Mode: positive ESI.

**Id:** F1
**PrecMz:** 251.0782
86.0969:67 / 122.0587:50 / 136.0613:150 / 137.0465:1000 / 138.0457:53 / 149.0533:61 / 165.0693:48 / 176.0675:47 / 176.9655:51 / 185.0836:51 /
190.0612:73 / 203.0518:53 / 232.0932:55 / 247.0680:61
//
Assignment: Tentative composition C10H11N4O4+. This ion alone may not settle the call. tR 1.0 min.
Annotated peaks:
  137.0465: C5H5N4O+ (loss of C5H6O3)
  190.0612: C9H8N3O2+ (loss of CH3NO2)

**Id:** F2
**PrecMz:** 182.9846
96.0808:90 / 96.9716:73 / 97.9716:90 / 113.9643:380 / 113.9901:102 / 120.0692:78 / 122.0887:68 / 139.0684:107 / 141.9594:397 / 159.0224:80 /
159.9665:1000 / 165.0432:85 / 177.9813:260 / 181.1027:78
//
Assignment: Likely inorganic or metal-containing ion. tR 1.1 min.

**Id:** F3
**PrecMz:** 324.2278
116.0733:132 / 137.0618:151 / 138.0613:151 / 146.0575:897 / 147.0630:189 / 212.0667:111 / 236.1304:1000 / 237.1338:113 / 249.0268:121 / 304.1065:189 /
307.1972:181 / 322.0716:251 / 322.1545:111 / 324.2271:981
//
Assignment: Unknown. tR 1.0 min.

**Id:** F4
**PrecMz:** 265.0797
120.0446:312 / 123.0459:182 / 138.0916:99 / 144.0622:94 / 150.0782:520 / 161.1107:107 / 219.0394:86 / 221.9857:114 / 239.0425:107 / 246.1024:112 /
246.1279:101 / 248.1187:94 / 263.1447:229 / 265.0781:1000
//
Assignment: Tentative composition C10H14N2NaO5+. This ion alone may not settle the call. tR 1.1 min.

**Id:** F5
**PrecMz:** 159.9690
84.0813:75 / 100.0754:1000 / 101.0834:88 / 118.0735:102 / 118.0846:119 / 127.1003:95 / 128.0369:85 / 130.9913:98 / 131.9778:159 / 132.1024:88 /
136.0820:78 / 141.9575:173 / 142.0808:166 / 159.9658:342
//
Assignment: Tentative composition C4H2NO4S+. A better scan would help confirm this. Much of the strong signal is not assigned to this ion. tR 1.1 min.

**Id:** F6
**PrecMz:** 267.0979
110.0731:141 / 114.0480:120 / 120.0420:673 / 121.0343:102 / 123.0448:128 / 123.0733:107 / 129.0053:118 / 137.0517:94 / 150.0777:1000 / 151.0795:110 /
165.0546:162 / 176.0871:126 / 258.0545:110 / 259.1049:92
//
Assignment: Likely formula C12H14N2O5 ([M+H]+, ion C12H15N2O5+). A better scan would help confirm this. tR 1.0 min.
Annotated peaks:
  123.0448: C7H7O2+ (loss of C5H8N2O3)
  165.0546: C9H9O3+ (loss of C3H6N2O2)
Chance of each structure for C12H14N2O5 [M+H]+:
  Aminobenzoyl-glutamate, Nc1ccc(C(=O)NC(CCC(=O)O)C(=O)O)cc1: 0.18
  something else: 0.82

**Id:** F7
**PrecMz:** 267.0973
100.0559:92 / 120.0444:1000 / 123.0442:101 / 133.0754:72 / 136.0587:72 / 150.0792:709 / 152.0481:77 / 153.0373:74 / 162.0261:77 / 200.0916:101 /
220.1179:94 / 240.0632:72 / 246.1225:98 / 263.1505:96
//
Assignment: Likely formula C12H14N2O5 ([M+H]+, ion C12H15N2O5+). Class: Carboxylic acids and derivatives. tR 1.0 min.
Annotated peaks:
  120.0444: C7H6NO+ (loss of C5H9NO4)
  123.0442: C7H7O2+ (loss of C5H8N2O3)
  133.0754: C8H9N2+ (loss of C4H6O5)
  200.0916: C9H14NO4+ (loss of C3HNO)
Chance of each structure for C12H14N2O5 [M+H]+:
  Aminobenzoyl-glutamate, Nc1ccc(C(=O)NC(CCC(=O)O)C(=O)O)cc1: 0.25
  something else: 0.75

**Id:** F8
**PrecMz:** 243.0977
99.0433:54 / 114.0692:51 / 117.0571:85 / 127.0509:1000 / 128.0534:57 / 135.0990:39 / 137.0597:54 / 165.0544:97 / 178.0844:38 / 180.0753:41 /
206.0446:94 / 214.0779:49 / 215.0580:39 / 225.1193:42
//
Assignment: Likely formula C10H14N2O5 ([M+H]+, ion C10H15N2O5+). tR 1.0 min.
Annotated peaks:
  99.0433: C5H7O2+ (loss of C5H8N2O3)
  127.0509: C5H7N2O2+ (loss of C5H8O3)
  137.0597: C8H9O2+ (loss of C2H6N2O3)
  165.0544: C9H9O3+ (loss of CH6N2O2)
Chance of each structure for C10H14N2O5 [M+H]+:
  Thymidine, Cc1cn(C2CC(O)C(CO)O2)c(=O)[nH]c1=O: 0.25
  something else: 0.75

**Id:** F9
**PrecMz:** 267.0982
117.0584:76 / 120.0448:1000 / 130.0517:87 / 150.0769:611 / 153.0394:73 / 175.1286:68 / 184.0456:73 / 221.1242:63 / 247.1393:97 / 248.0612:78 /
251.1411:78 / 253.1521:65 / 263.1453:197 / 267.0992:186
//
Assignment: Tentatively Aminobenzoyl-glutamate, Nc1ccc(C(=O)NC(CCC(=O)O)C(=O)O)cc1 or a related isomer (C12H14N2O5, [M+H]+). tR 1.0 min.
Annotated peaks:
  120.0448: C7H6NO+ (loss of C5H9NO4)
  267.0992: C12H15N2O5+ (precursor)
Chance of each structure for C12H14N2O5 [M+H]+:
  Aminobenzoyl-glutamate, Nc1ccc(C(=O)NC(CCC(=O)O)C(=O)O)cc1: 0.34
  something else: 0.66

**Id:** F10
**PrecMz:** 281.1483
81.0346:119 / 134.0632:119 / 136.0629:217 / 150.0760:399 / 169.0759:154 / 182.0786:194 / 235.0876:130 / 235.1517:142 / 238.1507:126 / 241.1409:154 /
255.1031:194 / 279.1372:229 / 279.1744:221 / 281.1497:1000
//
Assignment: Tentative composition C14H21N2O4+. A better scan would help confirm this. tR 1.1 min.

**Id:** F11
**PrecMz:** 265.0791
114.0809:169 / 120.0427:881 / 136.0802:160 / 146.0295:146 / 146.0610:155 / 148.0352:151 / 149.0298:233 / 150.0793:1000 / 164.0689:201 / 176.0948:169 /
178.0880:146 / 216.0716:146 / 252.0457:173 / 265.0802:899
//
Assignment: Likely formula C10H14N2O5 ([M+Na]+, ion C10H14N2NaO5+). This ion alone may not settle the call. tR 1.1 min.
Annotated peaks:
  120.0427: C5H7NNaO+ (loss of C5H7NO4)
  146.0610: C9H8NO+ (loss of CH6NNaO4)
  164.0689: C7H11NNaO2+ (loss of C3H3NO3)
  265.0802: C10H14N2NaO5+ (precursor)

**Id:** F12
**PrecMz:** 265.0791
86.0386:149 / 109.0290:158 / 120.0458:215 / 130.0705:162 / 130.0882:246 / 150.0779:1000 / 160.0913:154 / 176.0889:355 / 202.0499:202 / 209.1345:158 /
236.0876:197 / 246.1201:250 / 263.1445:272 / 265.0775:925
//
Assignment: Tentative composition C10H14N2NaO5+. This ion alone may not settle the call. tR 1.1 min.

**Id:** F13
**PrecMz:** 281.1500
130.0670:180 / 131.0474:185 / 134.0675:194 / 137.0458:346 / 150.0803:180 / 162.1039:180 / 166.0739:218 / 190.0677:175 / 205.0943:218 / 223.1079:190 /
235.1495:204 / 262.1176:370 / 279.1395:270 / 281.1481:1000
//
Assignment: Tentative composition C14H21N2O4+. A better scan would help confirm this. Much of the strong signal is not assigned to this ion. tR 1.0 min.

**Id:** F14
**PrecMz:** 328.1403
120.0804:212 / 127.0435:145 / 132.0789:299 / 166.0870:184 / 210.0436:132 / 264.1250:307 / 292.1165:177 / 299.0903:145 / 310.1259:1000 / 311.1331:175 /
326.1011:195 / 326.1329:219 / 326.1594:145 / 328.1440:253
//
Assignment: Tentative composition C15H22NO7+. tR 1.0 min.

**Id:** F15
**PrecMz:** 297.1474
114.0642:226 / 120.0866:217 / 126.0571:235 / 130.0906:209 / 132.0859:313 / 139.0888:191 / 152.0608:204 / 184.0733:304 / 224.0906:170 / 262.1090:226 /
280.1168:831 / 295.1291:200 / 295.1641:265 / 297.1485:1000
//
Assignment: Mass differences fit H2O + NH3 to 262.1090. tR 1.0 min.

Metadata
Sample origin: Mus musculus
Acquired on: maXis
Preparation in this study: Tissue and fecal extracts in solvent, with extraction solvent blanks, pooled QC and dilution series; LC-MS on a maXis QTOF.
Run details: treatment: Streptococcus with PIC; material: cecum
Title: CalTech murine model autism study
